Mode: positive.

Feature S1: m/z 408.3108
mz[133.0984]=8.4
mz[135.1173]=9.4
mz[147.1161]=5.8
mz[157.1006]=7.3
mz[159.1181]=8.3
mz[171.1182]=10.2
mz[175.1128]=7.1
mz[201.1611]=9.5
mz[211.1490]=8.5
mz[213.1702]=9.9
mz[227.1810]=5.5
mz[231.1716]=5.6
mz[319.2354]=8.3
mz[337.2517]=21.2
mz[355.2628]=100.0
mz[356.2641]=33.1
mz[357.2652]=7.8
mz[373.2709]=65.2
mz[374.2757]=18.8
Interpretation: Composition C24H42NO4+; not identified further. This ion alone may not settle the call. It comes off at 6.1 min.

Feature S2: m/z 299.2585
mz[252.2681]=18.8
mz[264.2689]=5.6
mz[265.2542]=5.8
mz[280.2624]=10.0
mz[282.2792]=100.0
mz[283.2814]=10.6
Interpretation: Composition C18H35O3+; not identified further. A better scan would help confirm this. Much of the strong signal is not assigned to this ion. It comes off at 6.3 min.

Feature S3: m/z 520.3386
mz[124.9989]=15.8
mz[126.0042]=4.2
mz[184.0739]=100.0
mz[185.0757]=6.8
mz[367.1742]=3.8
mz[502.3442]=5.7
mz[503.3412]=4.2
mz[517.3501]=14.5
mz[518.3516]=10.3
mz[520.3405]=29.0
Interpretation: Likely the lipid LPC 18:2 (C26H50NO7P, [M+H]+). A better scan would help confirm this. It comes off at 6.3 min.
Fragment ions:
  184.0739: C5H15NO4P+
  520.3405: precursor

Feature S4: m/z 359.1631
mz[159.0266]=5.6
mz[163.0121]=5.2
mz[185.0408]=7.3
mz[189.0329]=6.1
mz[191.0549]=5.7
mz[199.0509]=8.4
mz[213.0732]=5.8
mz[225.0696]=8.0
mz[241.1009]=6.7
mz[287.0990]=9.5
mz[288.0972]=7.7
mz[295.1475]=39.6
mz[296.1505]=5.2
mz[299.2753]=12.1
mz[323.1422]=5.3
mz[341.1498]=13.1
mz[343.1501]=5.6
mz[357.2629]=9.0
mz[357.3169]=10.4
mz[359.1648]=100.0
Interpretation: [M+H]+ of C16H26N2O5S; best candidate, uncertain: O=C(O)CCCCCC(CCCC1SCC2NC(=O)NC21)C(=O)O. A better scan would help confirm this. It comes off at 6.8 min.
Fragment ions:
  159.0266: C10H7S+
  213.0732: C14H13S+
  225.0696: C10H13N2O2S+
  241.1009: C11H17N2O2S+
  287.0990: C16H17NO2S+•
  295.1475: C15H23N2O2S+
  323.1422: C16H23N2O3S+
  359.1648: precursor
Possible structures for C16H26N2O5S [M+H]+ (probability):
  O=C(O)CCCCCC(CCCC1SCC2NC(=O)NC21)C(=O)O, p=59%
  none of these, p=41%

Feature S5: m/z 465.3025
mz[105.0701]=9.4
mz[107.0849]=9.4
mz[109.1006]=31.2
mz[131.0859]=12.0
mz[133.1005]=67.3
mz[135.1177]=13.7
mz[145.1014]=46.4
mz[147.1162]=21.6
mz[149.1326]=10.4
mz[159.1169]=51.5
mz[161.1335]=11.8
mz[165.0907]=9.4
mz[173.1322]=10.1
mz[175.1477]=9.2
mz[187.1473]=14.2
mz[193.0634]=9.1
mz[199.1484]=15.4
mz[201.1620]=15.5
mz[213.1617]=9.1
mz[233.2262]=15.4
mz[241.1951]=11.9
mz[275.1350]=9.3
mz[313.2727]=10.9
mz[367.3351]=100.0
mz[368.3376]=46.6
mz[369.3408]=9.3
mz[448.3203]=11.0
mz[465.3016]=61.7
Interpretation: Best ion formula, uncertain: C27H45O4S+. A better scan would help confirm this. It comes off at 7.0 min.
Fragment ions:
  105.0701: C8H9+
  107.0849: C8H11+
  109.1006: C8H13+
  131.0859: C10H11+
  133.1005: C10H13+
  135.1177: C10H15+
  145.1014: C11H13+
  147.1162: C11H15+
  149.1326: C11H17+
  159.1169: C12H15+
  161.1335: C12H17+
  165.0907: C10H13O2+
  173.1322: C13H17+
  175.1477: C13H19+
  187.1473: C14H19+
  199.1484: C15H19+
  233.2262: C17H29+
  241.1951: C18H25+
  313.2727: C19H37O3+
  367.3351: C27H43+
  465.3016: precursor
Possible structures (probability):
  Vitamin D3 sulfoconjugate, C=C1CCC(OS(=O)(=O)O)CC1=CC=C1CCCC2(C)C1CCC2C(C)CCCC(C)C as [M+H]+, p=6%
  CC(C)CCCC(C)C1CCC2C3CC=C4CCCC5(OS(=O)(=O)O5)C4(C)C3CCC12C as [M+H]+, p=4%
  CC(C)CCCC(C)C1CCC2C3C(O)C=C4CC(OS(=O)(=O)O)CCC4(C)C3CCC12C as [M+H-H2O]+, p=4%
  cholesta-5,7-dien-3beta-ol 3-sulfate, CC(C)CCCC(C)C1CCC2C3=CC=C4CC(OS(=O)(=O)O)CCC4(C)C3CCC21C as [M+H]+, p=4%
  none of these, p=82%

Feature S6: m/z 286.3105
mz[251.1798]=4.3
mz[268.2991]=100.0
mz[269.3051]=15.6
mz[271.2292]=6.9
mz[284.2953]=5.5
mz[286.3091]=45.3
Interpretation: Tentatively the lipid SPB 18:0;O (C18H39NO, [M+H]+). It comes off at 7.1 min.
Fragment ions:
  268.2991: C18H38N+
  286.3091: precursor

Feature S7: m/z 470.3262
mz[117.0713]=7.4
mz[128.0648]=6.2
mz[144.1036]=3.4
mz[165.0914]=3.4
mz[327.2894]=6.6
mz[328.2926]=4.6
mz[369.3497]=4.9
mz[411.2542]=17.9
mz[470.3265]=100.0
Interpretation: Best ion formula, uncertain: C29H44NO4+. A better scan would help confirm this. It comes off at 7.1 min.
Fragment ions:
  165.0914: C10H13O2+
  327.2894: C20H39O3+
  411.2542: C26H35O4+
  470.3265: precursor

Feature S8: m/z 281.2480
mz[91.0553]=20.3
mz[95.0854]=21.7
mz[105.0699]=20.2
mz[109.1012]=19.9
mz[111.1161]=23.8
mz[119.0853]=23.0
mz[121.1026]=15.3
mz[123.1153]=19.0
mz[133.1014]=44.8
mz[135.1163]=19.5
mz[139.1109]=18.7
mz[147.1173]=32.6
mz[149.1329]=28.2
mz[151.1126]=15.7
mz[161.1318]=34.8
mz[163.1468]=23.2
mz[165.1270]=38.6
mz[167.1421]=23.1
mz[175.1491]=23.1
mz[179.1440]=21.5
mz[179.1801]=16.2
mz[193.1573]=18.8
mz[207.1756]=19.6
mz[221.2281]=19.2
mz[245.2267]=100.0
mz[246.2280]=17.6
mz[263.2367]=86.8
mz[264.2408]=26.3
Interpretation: Ion C18H33O2+, likely [M+H]+ of C18H32O2; structure open. Class: Fatty Acyls. It comes off at 7.5 min.
Fragment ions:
  95.0854: C7H11+
  105.0699: C8H9+
  109.1012: C8H13+
  111.1161: C8H15+
  119.0853: C9H11+
  133.1014: C10H13+
  135.1163: C10H15+
  139.1109: C9H15O+
  147.1173: C11H15+
  149.1329: C11H17+
  151.1126: C10H15O+
  165.1270: C11H17O+
  179.1440: C12H19O+
  179.1801: C13H23+
  207.1756: C14H23O+
  245.2267: C18H29+
  263.2367: C18H31O+

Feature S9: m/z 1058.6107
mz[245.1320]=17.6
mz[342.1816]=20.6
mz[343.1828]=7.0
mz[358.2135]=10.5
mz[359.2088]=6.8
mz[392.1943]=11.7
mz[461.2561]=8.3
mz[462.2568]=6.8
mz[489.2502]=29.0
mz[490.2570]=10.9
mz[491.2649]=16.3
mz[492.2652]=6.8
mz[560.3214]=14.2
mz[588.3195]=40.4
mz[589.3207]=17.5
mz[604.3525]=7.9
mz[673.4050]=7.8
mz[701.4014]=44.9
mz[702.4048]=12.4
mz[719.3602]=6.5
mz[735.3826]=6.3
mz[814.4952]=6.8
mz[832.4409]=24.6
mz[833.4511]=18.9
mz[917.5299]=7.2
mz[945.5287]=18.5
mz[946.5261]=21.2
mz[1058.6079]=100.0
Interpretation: Ion C56H84N9O9S+, likely [M+H]+ of C56H83N9O9S; structure open. Class: Carboxylic acids and derivatives. It comes off at 7.6 min.
Possible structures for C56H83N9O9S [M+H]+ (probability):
  Cyclolinopeptide B, CCC(C)C1NC(=O)C(C(C)C)NC(=O)C(Cc2ccccc2)NC(=O)C(Cc2ccccc2)NC(=O)C2CCCN2C(=O)C2CCCN2C(=O)C(C(C)CC)NC(=O)C(CC(C)C)NC(=O)C(CCSC)NC1=O, p=47%
  CCC(C)C1NC(=O)C(CCSC)NC(=O)C(C(C)CC)NC(=O)C(C(C)C)NC(=O)C(Cc2ccccc2)NC(=O)C(Cc2ccccc2)NC(=O)C2CCCN2C(=O)C2CCCN2C(=O)C(C(C)CC)NC1=O, p=13%
  none of these, p=40%

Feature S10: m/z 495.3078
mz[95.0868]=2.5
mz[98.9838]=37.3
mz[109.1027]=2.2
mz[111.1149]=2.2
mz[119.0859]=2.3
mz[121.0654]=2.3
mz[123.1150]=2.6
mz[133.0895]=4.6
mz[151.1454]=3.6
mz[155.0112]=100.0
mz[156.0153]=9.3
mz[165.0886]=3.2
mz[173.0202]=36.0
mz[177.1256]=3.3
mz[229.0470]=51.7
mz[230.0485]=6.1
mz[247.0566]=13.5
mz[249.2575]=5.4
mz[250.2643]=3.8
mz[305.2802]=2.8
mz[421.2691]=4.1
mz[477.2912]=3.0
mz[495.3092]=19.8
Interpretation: Likely the lipid LPG O-18:2 (C24H47O8P, [M+H]+). It comes off at 7.7 min.
Fragment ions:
  98.9838: H4O4P+
  155.0112: C3H8O5P+
  173.0202: C3H10O6P+
  229.0470: C6H14O7P+
  247.0566: C6H16O8P+
  249.2575: C18H33+
  421.2691: C21H42O6P+
  495.3092: precursor

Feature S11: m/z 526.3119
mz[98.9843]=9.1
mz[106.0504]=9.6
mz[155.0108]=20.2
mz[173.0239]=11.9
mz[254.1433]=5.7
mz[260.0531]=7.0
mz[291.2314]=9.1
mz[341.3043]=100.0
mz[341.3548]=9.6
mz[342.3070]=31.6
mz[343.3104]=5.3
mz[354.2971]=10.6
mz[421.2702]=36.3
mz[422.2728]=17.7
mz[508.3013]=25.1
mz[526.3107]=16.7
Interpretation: Likely the lipid LPS 18:0 (C24H48NO9P, [M+H]+). It comes off at 7.7 min.
Fragment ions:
  98.9843: H4O4P+
  106.0504: C3H8NO3+
  155.0108: C3H8O5P+
  260.0531: C6H15NO8P+
  341.3043: C21H41O3+
  421.2702: C21H42O6P+
  508.3013: C24H47NO8P+
  526.3107: precursor

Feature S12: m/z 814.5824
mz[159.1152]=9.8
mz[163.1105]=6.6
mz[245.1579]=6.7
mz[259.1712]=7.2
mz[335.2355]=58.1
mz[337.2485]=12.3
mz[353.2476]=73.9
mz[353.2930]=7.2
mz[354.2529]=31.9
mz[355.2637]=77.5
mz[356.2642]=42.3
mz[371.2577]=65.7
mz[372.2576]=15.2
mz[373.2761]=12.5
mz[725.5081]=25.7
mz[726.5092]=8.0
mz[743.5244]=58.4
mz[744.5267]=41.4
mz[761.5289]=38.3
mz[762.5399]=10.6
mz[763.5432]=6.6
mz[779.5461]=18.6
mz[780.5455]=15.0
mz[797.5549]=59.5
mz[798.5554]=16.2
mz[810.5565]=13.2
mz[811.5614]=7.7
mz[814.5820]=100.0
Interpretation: Precursor loses NH3 to 797.5549, H2O + NH3 to 779.5461. It comes off at 7.8 min.

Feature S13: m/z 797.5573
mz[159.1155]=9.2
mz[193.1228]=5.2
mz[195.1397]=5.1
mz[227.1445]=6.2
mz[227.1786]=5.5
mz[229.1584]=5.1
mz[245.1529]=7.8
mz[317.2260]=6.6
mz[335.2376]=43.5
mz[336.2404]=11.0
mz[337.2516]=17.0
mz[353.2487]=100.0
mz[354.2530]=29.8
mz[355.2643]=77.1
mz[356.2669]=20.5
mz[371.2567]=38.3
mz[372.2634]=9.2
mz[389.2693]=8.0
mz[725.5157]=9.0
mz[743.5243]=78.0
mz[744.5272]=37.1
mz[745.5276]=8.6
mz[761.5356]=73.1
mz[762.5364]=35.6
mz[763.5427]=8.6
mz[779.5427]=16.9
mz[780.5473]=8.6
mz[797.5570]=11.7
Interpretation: Best ion formula, uncertain: C48H77O9+. It comes off at 7.8 min.
Fragment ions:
  193.1228: C12H17O2+
  227.1445: C16H19O+
  227.1786: C17H23+
  229.1584: C16H21O+
  245.1529: C16H21O2+
  317.2260: C24H29+
  335.2376: C24H31O+
  337.2516: C24H33O+
  353.2487: C24H33O2+
  355.2643: C24H35O2+
  371.2567: C24H35O3+
  389.2693: C24H37O4+
  725.5157: C48H69O5+
  743.5243: C48H71O6+
  761.5356: C48H73O7+
  779.5427: C48H75O8+
  797.5570: precursor
Possible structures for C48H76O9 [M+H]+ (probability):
  CC(CCC(=O)OC1CCC2(C)C(C1)CC(O)C1C2CC(O)C2(C)C(C(C)CCC(=O)O)CCC12)C1CCC2C3C(=O)CC4CC(O)CCC4(C)C3CC(O)C12C (in silico), p=19%
  none of these, p=81%

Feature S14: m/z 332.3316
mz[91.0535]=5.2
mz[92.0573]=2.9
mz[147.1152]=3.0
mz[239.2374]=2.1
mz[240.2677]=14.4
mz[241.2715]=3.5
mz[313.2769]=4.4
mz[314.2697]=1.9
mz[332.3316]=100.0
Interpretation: Likely Benzyl-dimethyl-tetradecylammonium, CCCCCCCCCCCCCC[N+](C)(C)Cc1ccccc1 or a close isomer (C23H42N, [M]+). Class: Benzene and substituted derivatives. A better scan would help confirm this. It comes off at 7.8 min.
Fragment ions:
  91.0535: C7H7+
  240.2677: C16H34N+
  332.3316: precursor
Possible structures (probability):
  Benzyl-dimethyl-tetradecylammonium, CCCCCCCCCCCCCC[N+](C)(C)Cc1ccccc1 as [M]+, p=40%
  N-benzyl-14-methylpentadecan-1-amine, CC(C)CCCCCCCCCCCCCNCc1ccccc1 as [M+H]+, p=4%
  none of these, p=56%

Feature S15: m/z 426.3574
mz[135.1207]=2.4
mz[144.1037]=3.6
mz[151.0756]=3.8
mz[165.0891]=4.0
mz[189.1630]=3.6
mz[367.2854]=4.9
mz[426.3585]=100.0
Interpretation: Best ion formula, uncertain: C25H48NO4+. Class: Fatty Acyls. It comes off at 7.8 min.
Fragment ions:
  151.0756: C9H11O2+
  189.1630: C14H21+
  367.2854: C22H39O4+
  426.3585: precursor

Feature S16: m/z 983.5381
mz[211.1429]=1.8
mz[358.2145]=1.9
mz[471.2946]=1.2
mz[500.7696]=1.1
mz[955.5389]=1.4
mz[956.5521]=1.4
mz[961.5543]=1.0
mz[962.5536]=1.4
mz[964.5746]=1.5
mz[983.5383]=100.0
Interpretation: Best ion formula, uncertain: C51H76N8NaO8S+. This ion alone may not settle the call. It comes off at 7.9 min.

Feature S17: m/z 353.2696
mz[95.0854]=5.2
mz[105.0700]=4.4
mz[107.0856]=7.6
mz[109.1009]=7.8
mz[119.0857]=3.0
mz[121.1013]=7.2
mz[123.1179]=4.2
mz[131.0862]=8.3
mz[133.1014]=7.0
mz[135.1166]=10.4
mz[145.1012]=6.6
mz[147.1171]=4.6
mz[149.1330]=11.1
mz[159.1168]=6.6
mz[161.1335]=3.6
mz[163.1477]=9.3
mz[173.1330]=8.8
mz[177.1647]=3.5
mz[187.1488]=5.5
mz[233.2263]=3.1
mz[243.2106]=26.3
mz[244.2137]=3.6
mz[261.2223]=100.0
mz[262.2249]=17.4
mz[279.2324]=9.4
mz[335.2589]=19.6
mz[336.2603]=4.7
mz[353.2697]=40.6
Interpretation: Tentatively the lipid MG 18:3 (C21H36O4, [M+H]+). It comes off at 8.0 min.
Fragment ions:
  95.0854: C7H11+
  105.0700: C8H9+
  107.0856: C8H11+
  109.1009: C8H13+
  121.1013: C9H13+
  131.0862: C10H11+
  133.1014: C10H13+
  135.1166: C10H15+
  145.1012: C11H13+
  147.1171: C11H15+
  149.1330: C11H17+
  159.1168: C12H15+
  163.1477: C12H19+
  173.1330: C13H17+
  187.1488: C14H19+
  243.2106: C18H27+
  261.2223: C18H29O+
  279.2324: C18H31O2+
  335.2589: C21H35O3+
  353.2697: precursor

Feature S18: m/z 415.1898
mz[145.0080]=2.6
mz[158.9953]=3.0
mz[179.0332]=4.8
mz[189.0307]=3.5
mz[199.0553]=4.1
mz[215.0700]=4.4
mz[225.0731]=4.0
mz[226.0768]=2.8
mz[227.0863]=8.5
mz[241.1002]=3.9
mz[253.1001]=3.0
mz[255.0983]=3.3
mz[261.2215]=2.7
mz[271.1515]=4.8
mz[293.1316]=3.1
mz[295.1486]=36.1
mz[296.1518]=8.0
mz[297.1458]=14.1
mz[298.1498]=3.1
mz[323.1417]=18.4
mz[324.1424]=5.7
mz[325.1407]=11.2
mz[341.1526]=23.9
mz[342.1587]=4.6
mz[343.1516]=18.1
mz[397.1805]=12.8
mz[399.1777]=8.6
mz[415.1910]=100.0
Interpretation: Precursor loses H2O to 397.1805. It comes off at 8.0 min.

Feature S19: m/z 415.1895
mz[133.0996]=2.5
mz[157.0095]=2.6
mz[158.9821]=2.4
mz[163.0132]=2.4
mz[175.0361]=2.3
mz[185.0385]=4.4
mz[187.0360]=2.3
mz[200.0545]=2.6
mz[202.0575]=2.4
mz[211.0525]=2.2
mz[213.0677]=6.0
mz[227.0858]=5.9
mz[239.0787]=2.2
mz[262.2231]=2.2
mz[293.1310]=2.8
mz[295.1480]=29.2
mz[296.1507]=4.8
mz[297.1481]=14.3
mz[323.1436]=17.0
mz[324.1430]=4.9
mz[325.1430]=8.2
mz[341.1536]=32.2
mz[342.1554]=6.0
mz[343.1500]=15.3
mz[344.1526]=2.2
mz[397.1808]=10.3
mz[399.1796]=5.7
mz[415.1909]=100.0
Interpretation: Precursor loses H2O to 397.1808. Candidate ion formulas, none certain: C19H31N2O6S+ 0.27. It comes off at 8.0 min.

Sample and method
Organism or sample type: Homo sapiens
Mass spectrometer: maXis
Study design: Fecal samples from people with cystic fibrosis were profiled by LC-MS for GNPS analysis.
Sample: clinical group: cystic fibrosis; material: feces
Study: CF Fecal study
Keywords: cystic fibrosis, fecal
